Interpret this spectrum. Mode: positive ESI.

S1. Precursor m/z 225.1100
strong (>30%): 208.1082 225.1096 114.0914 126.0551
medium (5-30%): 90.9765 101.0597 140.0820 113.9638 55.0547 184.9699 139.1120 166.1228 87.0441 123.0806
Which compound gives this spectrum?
Tentative composition C10H18NaO4+. A better scan would help confirm this. It comes off at 1.1 min.

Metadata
Source: Homo sapiens
Mass spectrometer: Q Exactive
Study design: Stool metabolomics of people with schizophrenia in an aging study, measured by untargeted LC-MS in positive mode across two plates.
Method: positive mode, Q Exactive
Clinical group: schizophrenia
Material: stool
Study: Schizophrenia and aging study
MassIVE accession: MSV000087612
